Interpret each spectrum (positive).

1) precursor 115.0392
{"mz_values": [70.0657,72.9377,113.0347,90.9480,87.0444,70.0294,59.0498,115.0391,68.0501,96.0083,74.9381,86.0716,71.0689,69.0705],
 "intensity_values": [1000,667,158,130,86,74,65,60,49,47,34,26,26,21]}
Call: Fragments with one fitting formula: 87.0444 C4H7O2+, 70.0294 C3H4NO+, 59.0498 C3H7O+. Retention time: 6.5 min.

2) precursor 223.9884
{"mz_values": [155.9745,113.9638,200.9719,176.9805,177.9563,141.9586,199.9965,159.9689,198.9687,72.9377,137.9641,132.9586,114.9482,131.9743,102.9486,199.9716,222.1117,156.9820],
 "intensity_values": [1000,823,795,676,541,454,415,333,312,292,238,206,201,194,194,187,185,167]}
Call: Likely inorganic or metal-containing ion. Estimated probability 0.80. Retention time: 6.5 min.

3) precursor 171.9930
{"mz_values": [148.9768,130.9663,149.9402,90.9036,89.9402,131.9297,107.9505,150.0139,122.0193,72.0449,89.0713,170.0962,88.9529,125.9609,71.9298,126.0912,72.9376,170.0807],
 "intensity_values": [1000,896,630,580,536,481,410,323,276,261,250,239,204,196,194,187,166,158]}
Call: Reads as iron adduct ion (FeC4H8N2O2+). Estimated probability 0.91. Retention time: 6.6 min.

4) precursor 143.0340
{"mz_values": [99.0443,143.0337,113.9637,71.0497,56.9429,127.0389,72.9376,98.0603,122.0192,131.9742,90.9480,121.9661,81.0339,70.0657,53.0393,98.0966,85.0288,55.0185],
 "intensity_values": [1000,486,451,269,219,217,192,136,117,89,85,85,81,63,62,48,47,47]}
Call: The ion is C6H7O4+. Retention time: 6.5 min.

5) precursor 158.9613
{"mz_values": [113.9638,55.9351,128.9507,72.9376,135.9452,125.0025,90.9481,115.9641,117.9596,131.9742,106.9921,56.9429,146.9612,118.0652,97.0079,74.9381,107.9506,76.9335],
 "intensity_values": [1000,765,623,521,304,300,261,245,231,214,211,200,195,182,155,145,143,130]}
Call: Likely inorganic or metal-containing ion. Estimated probability 0.80. Retention time: 6.5 min.

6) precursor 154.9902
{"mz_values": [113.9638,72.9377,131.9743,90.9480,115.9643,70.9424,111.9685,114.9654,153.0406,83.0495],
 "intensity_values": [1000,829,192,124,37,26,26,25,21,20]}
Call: Likely inorganic or metal-containing ion. Estimated probability 0.80. Retention time: 6.5 min.

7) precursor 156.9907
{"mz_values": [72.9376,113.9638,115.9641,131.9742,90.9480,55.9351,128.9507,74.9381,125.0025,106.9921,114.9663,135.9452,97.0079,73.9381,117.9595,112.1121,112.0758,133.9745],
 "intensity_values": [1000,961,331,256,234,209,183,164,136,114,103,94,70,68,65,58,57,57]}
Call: Likely inorganic or metal-containing ion. Estimated probability 0.80. Retention time: 6.5 min.

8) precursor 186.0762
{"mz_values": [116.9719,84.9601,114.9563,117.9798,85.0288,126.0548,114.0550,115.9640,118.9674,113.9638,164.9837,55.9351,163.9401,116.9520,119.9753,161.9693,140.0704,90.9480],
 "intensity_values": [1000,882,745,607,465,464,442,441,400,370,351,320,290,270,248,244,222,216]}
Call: Ion formula probably C8H12NO4+. This ion alone may not settle the call. Some main peaks are unassigned, so the spectrum may be mixed. Retention time: 6.6 min.

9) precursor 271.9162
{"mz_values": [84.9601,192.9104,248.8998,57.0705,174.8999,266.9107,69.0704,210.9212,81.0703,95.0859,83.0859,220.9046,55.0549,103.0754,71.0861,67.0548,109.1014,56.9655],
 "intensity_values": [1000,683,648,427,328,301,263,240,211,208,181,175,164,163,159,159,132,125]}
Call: Likely inorganic or metal-containing ion. This scan alone may not settle the call. Estimated probability 0.78. Retention time: 6.6 min.

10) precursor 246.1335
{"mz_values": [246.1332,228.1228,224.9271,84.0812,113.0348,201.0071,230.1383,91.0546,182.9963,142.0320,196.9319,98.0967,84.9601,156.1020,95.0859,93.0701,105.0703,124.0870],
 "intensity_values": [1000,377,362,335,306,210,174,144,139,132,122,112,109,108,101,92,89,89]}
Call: Ion formula probably C11H20NO5+. This ion alone may not settle the call. Retention time: 6.5 min.

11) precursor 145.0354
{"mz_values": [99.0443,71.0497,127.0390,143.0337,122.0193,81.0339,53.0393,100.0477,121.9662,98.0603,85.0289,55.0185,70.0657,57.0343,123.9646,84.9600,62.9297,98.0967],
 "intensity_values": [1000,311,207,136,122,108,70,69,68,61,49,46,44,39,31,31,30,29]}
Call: Likely inorganic or metal-containing ion. This scan alone may not settle the call. Estimated probability 0.54. Retention time: 6.5 min.

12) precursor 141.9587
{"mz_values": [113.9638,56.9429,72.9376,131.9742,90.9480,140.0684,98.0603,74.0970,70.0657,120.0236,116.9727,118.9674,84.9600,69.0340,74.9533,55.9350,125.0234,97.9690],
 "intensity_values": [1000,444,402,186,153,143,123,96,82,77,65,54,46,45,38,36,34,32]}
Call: Reads as iron adduct ion (FeC3H4NO2+). Estimated probability 0.97. Retention time: 6.6 min.

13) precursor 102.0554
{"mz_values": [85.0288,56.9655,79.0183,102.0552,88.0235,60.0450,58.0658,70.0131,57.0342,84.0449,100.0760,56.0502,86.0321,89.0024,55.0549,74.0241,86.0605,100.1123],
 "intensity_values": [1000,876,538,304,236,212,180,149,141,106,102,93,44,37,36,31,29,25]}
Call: Ion formula probably C4H8NO2+. Retention time: 6.6 min.

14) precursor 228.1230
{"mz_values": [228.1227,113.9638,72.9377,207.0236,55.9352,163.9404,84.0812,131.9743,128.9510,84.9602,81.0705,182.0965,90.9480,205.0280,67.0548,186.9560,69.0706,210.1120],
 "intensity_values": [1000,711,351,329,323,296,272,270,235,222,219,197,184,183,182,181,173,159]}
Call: Ion formula probably C11H18NO4+. This scan alone may not settle the call. Retention time: 6.5 min.

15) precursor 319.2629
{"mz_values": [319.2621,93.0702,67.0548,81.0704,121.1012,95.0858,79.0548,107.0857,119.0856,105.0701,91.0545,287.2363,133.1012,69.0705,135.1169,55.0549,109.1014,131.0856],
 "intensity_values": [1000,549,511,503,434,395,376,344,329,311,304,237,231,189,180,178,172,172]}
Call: Tentatively the lipid FA 20:3;O methyl ester (C21H36O3, [M+H-H2O]+). Estimated probability 0.74. Retention time: 6.5 min.
Peak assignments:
  55.0549 = C4H7+
  67.0548 = C5H7+
  69.0705 = C5H9+
  79.0548 = C6H7+
  81.0704 = C6H9+
  91.0545 = C7H7+
  93.0702 = C7H9+
  95.0858 = C7H11+
  105.0701 = C8H9+
  107.0857 = C8H11+
  109.1014 = C8H13+
  119.0856 = C9H11+
  121.1012 = C9H13+ (C12H22O2 lost)
  131.0856 = C10H11+ (C11H24O2 lost)
  133.1012 = C10H13+ (C11H22O2 lost)
  135.1169 = C10H15+ (C11H20O2 lost)
  287.2363 = C20H31O+ (CH4O lost)
  319.2621 = C21H35O2+ (precursor)

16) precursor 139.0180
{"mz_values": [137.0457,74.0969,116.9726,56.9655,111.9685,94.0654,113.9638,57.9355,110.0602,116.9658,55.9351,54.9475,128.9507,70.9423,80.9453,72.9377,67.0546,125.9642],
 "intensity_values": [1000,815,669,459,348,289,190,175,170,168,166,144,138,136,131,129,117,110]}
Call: Likely inorganic or metal-containing ion. This scan alone may not settle the call. Estimated probability 0.78. Retention time: 6.5 min.

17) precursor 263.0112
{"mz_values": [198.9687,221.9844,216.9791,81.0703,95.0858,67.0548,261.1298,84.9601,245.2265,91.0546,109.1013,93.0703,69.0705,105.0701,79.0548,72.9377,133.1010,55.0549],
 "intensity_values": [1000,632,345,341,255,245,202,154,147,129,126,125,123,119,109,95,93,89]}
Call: Reads as iron adduct ion (FeC10H11N2O3+). Estimated probability 0.66. Retention time: 6.5 min.

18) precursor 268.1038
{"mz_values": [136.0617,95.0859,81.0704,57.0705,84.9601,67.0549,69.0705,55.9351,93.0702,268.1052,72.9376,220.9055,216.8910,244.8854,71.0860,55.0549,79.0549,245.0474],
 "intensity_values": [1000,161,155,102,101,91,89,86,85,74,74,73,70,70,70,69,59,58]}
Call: Tentatively Adenosine, Nc1ncnc2c1ncn2C1OC(CO)C(O)C1O or a related isomer (C10H13N5O4, [M+H]+). Estimated probability 0.59. Retention time: 6.6 min.
Chance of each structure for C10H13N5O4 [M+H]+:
  0.22 Adenosine, Nc1ncnc2c1ncn2C1OC(CO)C(O)C1O
  0.04 2-(6-aminopurin-9-yl)-2-(hydroxymethyl)oxolane-3,4-diol, Nc1ncnc2c1ncn2C1(CO)OCC(O)C1O
  0.03 2-(6-aminopurin-9-yl)oxane-3,4,5-triol, Nc1ncnc2c1ncn2C1OCC(O)C(O)C1O
  0.71 other
Peak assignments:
  55.0549 = C4H7+
  57.0705 = C4H9+
  67.0549 = C5H7+
  69.0705 = C5H9+ (C5H5N5O4 lost)
  71.0860 = C5H11+ (C5H3N5O4 lost)
  79.0549 = C6H7+ (C4H7N5O4 lost)
  81.0704 = C6H9+ (C4H5N5O4 lost)
  93.0702 = C7H9+ (C3H5N5O4 lost)
  95.0859 = C7H11+ (C3H3N5O4 lost)
  136.0617 = C5H6N5+ (C5H8O4 lost)
  268.1052 = C10H14N5O4+ (precursor)

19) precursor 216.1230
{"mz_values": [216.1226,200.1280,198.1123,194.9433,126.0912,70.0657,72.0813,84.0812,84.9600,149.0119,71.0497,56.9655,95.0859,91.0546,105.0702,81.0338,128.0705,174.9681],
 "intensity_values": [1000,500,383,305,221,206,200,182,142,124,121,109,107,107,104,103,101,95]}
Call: Ion formula probably C10H18NO4+. Estimated probability 0.76. Retention time: 6.6 min.
Peak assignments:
  70.0657 = C4H8N+ (C6H10O4 lost)
  71.0497 = C4H7O+ (C6H11NO3 lost)
  72.0813 = C4H10N+ (C6H8O4 lost)
  81.0338 = C5H5O+ (C5H13NO3 lost)
  84.0812 = C5H10N+ (C5H8O4 lost)
  91.0546 = C7H7+ (C3H11NO4 lost)
  95.0859 = C7H11+ (C3H7NO4 lost)
  105.0702 = C8H9+ (C2H9NO4 lost)
  126.0912 = C7H12NO+ (C3H6O3 lost)
  128.0705 = C6H10NO2+ (C4H8O2 lost)
  198.1123 = C10H16NO3+ (H2O lost)
  216.1226 = C10H18NO4+ (precursor)

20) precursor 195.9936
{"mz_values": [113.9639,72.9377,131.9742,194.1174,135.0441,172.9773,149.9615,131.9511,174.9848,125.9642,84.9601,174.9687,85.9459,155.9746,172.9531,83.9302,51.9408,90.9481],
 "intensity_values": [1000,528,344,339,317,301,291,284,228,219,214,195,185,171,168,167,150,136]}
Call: Likely inorganic or metal-containing ion. Estimated probability 0.65. Retention time: 6.5 min.

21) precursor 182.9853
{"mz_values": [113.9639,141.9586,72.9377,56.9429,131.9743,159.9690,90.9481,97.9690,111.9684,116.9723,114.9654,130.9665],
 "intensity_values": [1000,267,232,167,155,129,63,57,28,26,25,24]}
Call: Likely inorganic or metal-containing ion. Estimated probability 0.80. Retention time: 6.5 min.

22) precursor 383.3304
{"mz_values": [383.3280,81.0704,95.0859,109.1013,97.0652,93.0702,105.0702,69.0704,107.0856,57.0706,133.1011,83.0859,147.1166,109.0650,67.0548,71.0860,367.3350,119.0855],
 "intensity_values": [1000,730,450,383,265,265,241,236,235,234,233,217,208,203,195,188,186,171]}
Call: Fragments with one fitting formula: 147.1166 C11H15+, 133.1011 C10H13+, 119.0855 C9H11+, 109.1013 C8H13+, 107.0856 C8H11+, 105.0702 C8H9+, 97.0652 C6H9O+, 95.0859 C7H11+, 93.0702 C7H9+, 83.0859 C6H11+, 81.0704 C6H9+, 71.0860 C5H11+, 69.0704 C5H9+, 67.0548 C5H7+, 57.0706 C4H9+. Retention time: 6.5 min.

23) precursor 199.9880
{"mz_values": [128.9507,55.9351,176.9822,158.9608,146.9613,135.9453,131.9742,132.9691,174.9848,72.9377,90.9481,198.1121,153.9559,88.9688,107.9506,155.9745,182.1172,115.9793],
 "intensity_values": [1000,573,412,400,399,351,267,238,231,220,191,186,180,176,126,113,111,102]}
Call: Likely inorganic or metal-containing ion. Estimated probability 0.80. Retention time: 6.6 min.

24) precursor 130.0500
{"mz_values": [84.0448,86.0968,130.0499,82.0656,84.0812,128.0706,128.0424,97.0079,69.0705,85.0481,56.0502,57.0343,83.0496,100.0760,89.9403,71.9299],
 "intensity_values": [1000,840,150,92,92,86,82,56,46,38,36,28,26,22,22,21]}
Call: Likely Pyroglutamic acid, O=C1CCC(C(=O)O)N1 or a close isomer (C5H7NO3, [M+H]+). Likely class: Carboxylic acids and derivatives. Estimated probability 0.77. Retention time: 6.5 min.
Chance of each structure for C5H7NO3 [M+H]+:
  0.41 Pyroglutamic acid, O=C1CCC(C(=O)O)N1
  0.03 4-hydroxy-2,3-dihydro-1H-pyrrole-2-carboxylic acid, O=C(O)C1CC(O)=CN1
  0.56 other
Peak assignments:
  84.0448 = C4H6NO+ (CH2O2 lost)
  130.0499 = C5H8NO3+ (precursor)

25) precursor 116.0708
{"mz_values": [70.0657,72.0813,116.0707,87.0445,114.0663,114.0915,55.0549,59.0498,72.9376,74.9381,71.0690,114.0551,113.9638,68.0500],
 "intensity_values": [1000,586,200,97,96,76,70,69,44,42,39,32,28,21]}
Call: Tentatively Proline, O=C(O)C1CCCN1 (C5H9NO2, [M+H]+). Estimated probability 0.68. Retention time: 6.5 min.
Chance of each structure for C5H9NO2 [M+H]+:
  0.68 Proline, O=C(O)C1CCCN1
  0.04 2-imino-3-methylbutanoic acid, CC(C)C(=N)C(=O)O
  0.03 2-(prop-1-enylamino)acetic acid, CC=CNCC(=O)O
  0.25 other
Peak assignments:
  55.0549 = C4H7+ (CH3NO2 lost)
  59.0498 = C3H7O+ (C2H3NO lost)
  70.0657 = C4H8N+ (CH2O2 lost)
  72.0813 = C4H10N+ (CO2 lost)
  87.0445 = C4H7O2+ (CH3N lost)
  116.0707 = C5H10NO2+ (precursor)

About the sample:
Organism: Mus musculus
MS platform: Q Exactive Plus
Study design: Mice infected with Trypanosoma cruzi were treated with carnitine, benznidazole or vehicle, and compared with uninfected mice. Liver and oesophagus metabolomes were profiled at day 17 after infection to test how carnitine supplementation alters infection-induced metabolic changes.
Material: liver
Treatment: infected, carnitine
Strain: C3H/HeJ
Health: acute Chagas disease
Method: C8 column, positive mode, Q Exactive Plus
Time: 17 days after infection
Study: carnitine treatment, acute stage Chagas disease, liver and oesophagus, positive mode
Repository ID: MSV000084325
